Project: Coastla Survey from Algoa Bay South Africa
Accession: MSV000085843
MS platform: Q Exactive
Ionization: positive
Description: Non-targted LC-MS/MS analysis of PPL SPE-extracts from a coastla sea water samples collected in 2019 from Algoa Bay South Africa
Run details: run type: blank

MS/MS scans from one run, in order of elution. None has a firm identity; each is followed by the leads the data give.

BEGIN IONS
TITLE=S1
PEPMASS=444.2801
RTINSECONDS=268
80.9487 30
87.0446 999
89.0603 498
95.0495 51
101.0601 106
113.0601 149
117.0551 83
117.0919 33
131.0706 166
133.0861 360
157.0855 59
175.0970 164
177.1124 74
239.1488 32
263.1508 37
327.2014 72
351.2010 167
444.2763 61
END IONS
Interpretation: C19H42NO10+; most likely C19H38O10 as [M+NH4]+. No structure assigned. (p = 0.89).
Fragment ions: 444.2763 C19H42NO10+ precursor; 327.2014 C14H31O8+; 177.1124 C8H17O4+; 175.0970 C8H15O4+; 157.0855 C8H13O3+; 133.0861 C6H13O3+; 131.0706 C6H11O3+; 117.0551 C5H9O3+; 113.0601 C6H9O2+; 101.0601 C5H9O2+; 95.0495 C6H7O+; 89.0603 C4H9O2+; 87.0446 C4H7O2+

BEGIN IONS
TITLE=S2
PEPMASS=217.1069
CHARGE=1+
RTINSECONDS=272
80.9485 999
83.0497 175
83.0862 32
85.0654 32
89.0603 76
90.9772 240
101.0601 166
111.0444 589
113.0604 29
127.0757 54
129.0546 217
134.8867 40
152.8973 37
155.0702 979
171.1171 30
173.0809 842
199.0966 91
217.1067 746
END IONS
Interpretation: C10H17O5+; most likely C10H16O5 as [M+H]+. No structure assigned. (p = 0.77).
Candidates, with the chance of each: Lactone G (AA-DEG), O=C1CCCCC(=O)OCCOCCO1 as [M+H]+ (0.29); bis(2-hydroxyethyl) hexanedioate, O=C(CCCCC(=O)OCCO)OCCO as [M+H-H2O]+ (0.05); none of these (0.66)
Fragment ions: 217.1067 C10H17O5+ precursor; 199.0966 C10H15O4+ (H2O lost); 173.0809 C8H13O4+ (C2H4O lost); 155.0702 C8H11O3+ (C2H6O2 lost); 129.0546 C6H9O3+ (C4H8O2 lost); 127.0757 C7H11O2+ (C3H6O3 lost); 111.0444 C6H7O2+; 101.0601 C5H9O2+; 89.0603 C4H9O2+; 83.0497 C5H7O+

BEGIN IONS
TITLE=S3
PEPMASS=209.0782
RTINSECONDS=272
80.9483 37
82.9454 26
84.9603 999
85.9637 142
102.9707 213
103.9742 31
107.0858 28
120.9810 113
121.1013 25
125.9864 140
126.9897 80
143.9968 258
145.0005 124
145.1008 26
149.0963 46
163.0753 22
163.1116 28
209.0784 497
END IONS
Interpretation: Composition C9H14NaO4+; not identified further. Another ion of the same compound would help confirm this. Some main peaks are unassigned, so the spectrum may be mixed.

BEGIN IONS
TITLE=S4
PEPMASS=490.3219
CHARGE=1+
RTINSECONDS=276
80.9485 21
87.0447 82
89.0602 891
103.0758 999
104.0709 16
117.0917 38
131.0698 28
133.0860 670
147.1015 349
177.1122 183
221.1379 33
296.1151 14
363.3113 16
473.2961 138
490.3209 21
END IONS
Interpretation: Likely COCCOCCOCCOCCOCCOCCOCCOCCOCCOCCO (C21H44O11, [M+NH4]+). (p = 0.75).
Candidates for C21H44O11 [M+NH4]+, with the chance of each: COCCOCCOCCOCCOCCOCCOCCOCCOCCOCCO (0.75); none of these (0.25)
Fragment ions: 490.3209 C21H48NO11+ precursor; 473.2961 C21H45O11+ (NH3 lost); 177.1122 C8H17O4+; 147.1015 C7H15O3+ (*CCOCCOCCOC); 133.0860 C6H13O3+; 103.0758 C5H11O2+ (*CCOCCOC); 89.0602 C4H9O2+; 87.0447 C4H7O2+

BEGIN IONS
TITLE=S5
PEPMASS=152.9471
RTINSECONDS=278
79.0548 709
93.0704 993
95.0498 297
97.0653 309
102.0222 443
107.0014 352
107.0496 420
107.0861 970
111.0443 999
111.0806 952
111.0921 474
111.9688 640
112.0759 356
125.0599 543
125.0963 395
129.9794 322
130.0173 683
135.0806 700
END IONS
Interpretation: Not annotated.

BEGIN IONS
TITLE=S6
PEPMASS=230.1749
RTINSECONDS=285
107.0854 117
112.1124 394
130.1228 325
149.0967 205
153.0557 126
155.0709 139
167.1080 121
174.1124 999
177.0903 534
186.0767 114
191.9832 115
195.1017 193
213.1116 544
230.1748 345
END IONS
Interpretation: [M+H]+ of C12H23NO3; best candidate, uncertain: Icaridin, CCC(C)OC(=O)N1CCCCC1CCO. The call may need more than this one scan. (p = 0.56).
Candidates for C12H23NO3 [M+H]+, with the chance of each: Icaridin, CCC(C)OC(=O)N1CCCCC1CCO (0.56); none of these (0.44)
Fragment ions: 230.1748 C12H24NO3+ precursor; 174.1124 C8H16NO3+ (C4H8 lost); 167.1080 C10H15O2+ (C2H9NO lost); 149.0967 C10H13O+ (C2H11NO2 lost); 130.1228 C7H16NO+; 112.1124 C7H14N+; 107.0854 C8H11+

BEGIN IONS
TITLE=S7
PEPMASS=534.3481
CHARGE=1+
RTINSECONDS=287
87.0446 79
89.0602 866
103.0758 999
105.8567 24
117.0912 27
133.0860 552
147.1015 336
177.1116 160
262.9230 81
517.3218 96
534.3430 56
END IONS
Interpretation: Likely COCCOCCOCCOCCOCCOCCOCCOCCOCCOCCOCCO (C23H48O12, [M+NH4]+). (p = 0.77).
Candidates for C23H48O12 [M+NH4]+, with the chance of each: COCCOCCOCCOCCOCCOCCOCCOCCOCCOCCOCCO (0.77); none of these (0.23)
Fragment ions: 517.3218 C23H49O12+ (NH3 lost); 177.1116 C8H17O4+; 147.1015 C7H15O3+ (*CCOCCOCCOC); 133.0860 C6H13O3+; 103.0758 C5H11O2+ (*CCOCCOC); 89.0602 C4H9O2+; 87.0446 C4H7O2+

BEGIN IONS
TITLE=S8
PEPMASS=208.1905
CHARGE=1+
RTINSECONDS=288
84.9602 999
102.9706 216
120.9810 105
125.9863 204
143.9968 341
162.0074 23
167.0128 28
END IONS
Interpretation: Tentative composition C10H26NO3+. The call may need more than this one scan. Some main peaks are unassigned, so the spectrum may be mixed.

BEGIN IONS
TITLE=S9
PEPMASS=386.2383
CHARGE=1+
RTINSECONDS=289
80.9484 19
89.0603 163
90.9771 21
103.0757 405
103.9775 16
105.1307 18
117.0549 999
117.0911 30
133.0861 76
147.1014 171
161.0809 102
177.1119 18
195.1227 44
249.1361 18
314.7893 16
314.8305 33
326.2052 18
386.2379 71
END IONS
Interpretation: [M+NH4]+ of C16H32O9; best candidate, uncertain: COCCOCCOCCOCCOCCOCCOCC(=O)OC. (p = 0.68).
Candidates for C16H32O9 [M+NH4]+, with the chance of each: COCCOCCOCCOCCOCCOCCOCC(=O)OC (0.68); COCCOCCOCCOCCOCCOCCOCCC(=O)O (0.03); none of these (0.29)
Fragment ions: 386.2379 C16H36NO9+ precursor; 195.1227 C8H19O5+; 161.0809 C7H13O4+; 147.1014 C7H15O3+; 133.0861 C6H13O3+; 117.0549 C5H9O3+; 103.0757 C5H11O2+; 89.0603 C4H9O2+

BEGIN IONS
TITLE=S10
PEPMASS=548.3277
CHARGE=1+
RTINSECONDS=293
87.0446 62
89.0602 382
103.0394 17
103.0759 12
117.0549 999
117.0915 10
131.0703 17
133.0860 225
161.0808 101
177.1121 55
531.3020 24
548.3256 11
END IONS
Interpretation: Likely COC(=O)COCCOCCOCCOCCOCCOCCOCCOCCOCCOCCO (C23H46O13, [M+NH4]+). Class: Carboxylic acids and derivatives. (p = 0.73).
Candidates for C23H46O13 [M+NH4]+, with the chance of each: COC(=O)COCCOCCOCCOCCOCCOCCOCCOCCOCCOCCO (0.73); O=C(O)CCOCCOCCOCCOCCOCCOCCOCCOCCOCCOCCO (0.04); none of these (0.23)
Fragment ions: 548.3256 C23H50NO13+ precursor; 177.1121 C8H17O4+ (*CCOCCOCCOCCO); 161.0808 C7H13O4+; 133.0860 C6H13O3+ (*CCOCCOCCO); 117.0549 C5H9O3+; 89.0602 C4H9O2+ (*CCOCCO); 87.0446 C4H7O2+

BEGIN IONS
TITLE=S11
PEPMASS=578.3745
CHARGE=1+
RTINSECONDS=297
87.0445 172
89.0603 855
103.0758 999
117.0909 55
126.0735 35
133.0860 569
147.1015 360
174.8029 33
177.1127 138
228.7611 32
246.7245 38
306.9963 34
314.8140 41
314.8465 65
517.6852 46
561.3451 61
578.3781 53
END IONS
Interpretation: [M+NH4]+ of C25H52O13; best candidate, uncertain: COCCOCCOCCOCCOCCOCCOCCOCCOCCOCCOCCOCCO. Class: Organooxygen compounds. (p = 0.69).
Candidates for C25H52O13 [M+NH4]+, with the chance of each: COCCOCCOCCOCCOCCOCCOCCOCCOCCOCCOCCOCCO (0.69); none of these (0.31)
Fragment ions: 578.3781 C25H56NO13+ precursor; 177.1127 C8H17O4+; 147.1015 C7H15O3+; 133.0860 C6H13O3+; 117.0909 C6H13O2+; 103.0758 C5H11O2+; 89.0603 C4H9O2+; 87.0445 C4H7O2+

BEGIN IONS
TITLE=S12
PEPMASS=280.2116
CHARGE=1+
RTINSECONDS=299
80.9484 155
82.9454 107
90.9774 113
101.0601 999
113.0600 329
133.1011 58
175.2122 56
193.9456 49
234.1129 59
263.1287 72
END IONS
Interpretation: Ranked ion formulas (unconfirmed): C13H30NO5+ (47% of fragment height). Assuming C13H30NO5+: assigned ions: 133.1011 C10H13+, 113.0600 C6H9O2+, 101.0601 C5H9O2+.

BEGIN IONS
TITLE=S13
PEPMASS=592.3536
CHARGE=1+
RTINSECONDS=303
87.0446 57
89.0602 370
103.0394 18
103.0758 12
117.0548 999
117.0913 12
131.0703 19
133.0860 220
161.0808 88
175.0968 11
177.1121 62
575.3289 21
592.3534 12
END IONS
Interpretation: Likely COC(=O)COCCOCCOCCOCCOCCOCCOCCOCCOCCOCCOCCO (C25H50O14, [M+NH4]+). Class: Carboxylic acids and derivatives. (p = 0.74).
Candidates for C25H50O14 [M+NH4]+, with the chance of each: COC(=O)COCCOCCOCCOCCOCCOCCOCCOCCOCCOCCOCCO (0.74); none of these (0.26)
Fragment ions: 592.3534 C25H54NO14+ precursor; 177.1121 C8H17O4+ (*CCOCCOCCOCCO); 161.0808 C7H13O4+; 133.0860 C6H13O3+ (*CCOCCOCCO); 117.0548 C5H9O3+; 89.0602 C4H9O2+ (*CCOCCO); 87.0446 C4H7O2+

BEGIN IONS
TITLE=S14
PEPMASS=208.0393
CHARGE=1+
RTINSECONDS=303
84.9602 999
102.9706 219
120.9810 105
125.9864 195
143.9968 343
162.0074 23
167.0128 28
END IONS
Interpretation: Likely calcium adduct ion: CaC7H10N3O2+. (p = 0.80)

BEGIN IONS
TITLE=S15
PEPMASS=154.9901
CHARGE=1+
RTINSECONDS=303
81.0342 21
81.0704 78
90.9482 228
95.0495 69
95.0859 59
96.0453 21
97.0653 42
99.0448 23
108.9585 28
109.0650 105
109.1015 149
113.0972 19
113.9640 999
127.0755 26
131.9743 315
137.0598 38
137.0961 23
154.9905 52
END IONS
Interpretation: Likely iron adduct ion: FeC4H7N2O+. (p = 0.92)

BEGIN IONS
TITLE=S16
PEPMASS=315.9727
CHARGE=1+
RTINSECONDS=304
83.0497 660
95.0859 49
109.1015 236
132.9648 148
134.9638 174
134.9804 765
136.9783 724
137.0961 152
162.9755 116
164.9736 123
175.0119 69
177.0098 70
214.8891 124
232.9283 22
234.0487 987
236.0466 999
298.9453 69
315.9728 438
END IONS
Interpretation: Fragments with one fitting formula: 109.1015 C8H13+, 83.0497 C5H7O+.

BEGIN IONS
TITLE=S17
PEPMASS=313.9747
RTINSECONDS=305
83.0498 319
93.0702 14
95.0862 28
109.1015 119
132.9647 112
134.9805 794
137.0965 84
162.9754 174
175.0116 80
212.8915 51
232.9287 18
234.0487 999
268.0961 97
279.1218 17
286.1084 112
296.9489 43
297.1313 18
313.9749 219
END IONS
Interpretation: Fragments with one fitting formula: 109.1015 C8H13+, 83.0498 C5H7O+. Ranked ion formulas (unconfirmed): C8H10BrN3NaO4+ (61% of fragment height).

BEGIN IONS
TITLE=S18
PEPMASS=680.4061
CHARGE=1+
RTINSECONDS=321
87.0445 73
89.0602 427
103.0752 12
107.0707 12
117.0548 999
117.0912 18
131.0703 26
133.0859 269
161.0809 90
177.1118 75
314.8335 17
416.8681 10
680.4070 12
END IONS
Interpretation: [M+NH4]+ of C29H58O16; best candidate, uncertain: COC(=O)COCCOCCOCCOCCOCCOCCOCCOCCOCCOCCOCCOCCOCCO. (p = 0.69).
Candidates for C29H58O16 [M+NH4]+, with the chance of each: COC(=O)COCCOCCOCCOCCOCCOCCOCCOCCOCCOCCOCCOCCOCCO (0.69); O=C(O)CCOCCOCCOCCOCCOCCOCCOCCOCCOCCOCCOCCOCCOCCO (0.03); none of these (0.28)
Fragment ions: 680.4070 C29H62NO16+ precursor; 177.1118 C8H17O4+; 161.0809 C7H13O4+; 133.0859 C6H13O3+; 117.0548 C5H9O3+; 89.0602 C4H9O2+; 87.0445 C4H7O2+

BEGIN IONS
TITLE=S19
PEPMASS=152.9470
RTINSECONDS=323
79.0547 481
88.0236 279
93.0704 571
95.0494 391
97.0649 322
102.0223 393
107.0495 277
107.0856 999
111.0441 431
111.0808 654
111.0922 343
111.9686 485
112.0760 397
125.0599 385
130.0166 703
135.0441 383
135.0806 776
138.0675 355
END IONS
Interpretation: No annotation.

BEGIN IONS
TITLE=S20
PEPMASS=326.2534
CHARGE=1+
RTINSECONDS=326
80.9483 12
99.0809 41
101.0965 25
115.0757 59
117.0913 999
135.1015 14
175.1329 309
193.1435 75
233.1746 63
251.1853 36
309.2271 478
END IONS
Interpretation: [M+NH4]+ of C15H32O6; a weak lead is PPG (5), CC(O)COC(C)COC(C)COC(C)COC(C)CO or something close to it. Class: Organooxygen compounds. (p = 0.57).
Candidates for C15H32O6 [M+NH4]+, with the chance of each: PPG (5), CC(O)COC(C)COC(C)COC(C)COC(C)CO (0.33); OCCCOCCCOCCCOCCCOCCCO (0.22); CC(O)COCC(C)OCC(C)OCC(C)OCC(C)O (in silico) (0.06); CC(O)COC(C)COCC(C)OCC(C)OCC(C)O (0.04); CC(O)COCC(C)OC(C)COCC(C)OC(C)CO (0.03); none of these (0.32)
Fragment ions: 309.2271 C15H33O6+ (NH3 lost); 233.1746 C12H25O4+ (C3H11NO2 lost); 193.1435 C9H21O4+; 175.1329 C9H19O3+; 117.0913 C6H13O2+; 115.0757 C6H11O2+; 99.0809 C6H11O+

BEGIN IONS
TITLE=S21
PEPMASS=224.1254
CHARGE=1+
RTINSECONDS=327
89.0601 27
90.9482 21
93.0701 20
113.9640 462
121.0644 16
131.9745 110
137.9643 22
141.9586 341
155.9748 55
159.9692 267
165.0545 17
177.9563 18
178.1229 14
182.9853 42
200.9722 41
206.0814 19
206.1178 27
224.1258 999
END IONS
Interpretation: Composition C10H19NNaO3+; not identified further. Another ion of the same compound would help confirm this. Some main peaks are unassigned, so the spectrum may be mixed.

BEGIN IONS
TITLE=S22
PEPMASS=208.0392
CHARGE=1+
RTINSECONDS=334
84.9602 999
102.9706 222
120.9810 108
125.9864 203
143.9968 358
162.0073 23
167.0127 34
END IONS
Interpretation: Likely calcium adduct ion: CaC7H10N3O2+. (p = 0.80)

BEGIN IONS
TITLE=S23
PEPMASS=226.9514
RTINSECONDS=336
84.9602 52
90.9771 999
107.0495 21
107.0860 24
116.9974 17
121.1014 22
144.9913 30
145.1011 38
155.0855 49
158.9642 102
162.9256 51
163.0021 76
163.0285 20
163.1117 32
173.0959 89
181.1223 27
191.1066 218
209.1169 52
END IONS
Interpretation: Likely salt cluster ion: C3HO4F3Na3+. (p = 0.97)

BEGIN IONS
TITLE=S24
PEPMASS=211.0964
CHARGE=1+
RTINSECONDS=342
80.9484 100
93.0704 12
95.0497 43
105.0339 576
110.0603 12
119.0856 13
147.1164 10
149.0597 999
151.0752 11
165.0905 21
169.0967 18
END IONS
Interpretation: Likely 2-(2-Hydroxyethoxy)ethyl benzoate, O=C(OCCOCCO)c1ccccc1 (C11H14O4, [M+H]+). (p = 0.81).
Candidates for C11H14O4 [M+H]+, with the chance of each: 2-(2-Hydroxyethoxy)ethyl benzoate, O=C(OCCOCCO)c1ccccc1 (0.81); none of these (0.19)
Fragment ions: 149.0597 C9H9O2+ (*CCOC(=O)c1ccccc1); 105.0339 C7H5O+ benzoyl; 95.0497 C6H7O+

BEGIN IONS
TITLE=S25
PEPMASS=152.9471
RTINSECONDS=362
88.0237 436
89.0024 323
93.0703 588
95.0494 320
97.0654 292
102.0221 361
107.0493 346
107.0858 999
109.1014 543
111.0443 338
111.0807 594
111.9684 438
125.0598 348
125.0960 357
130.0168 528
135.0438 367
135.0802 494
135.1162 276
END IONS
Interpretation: Unknown.
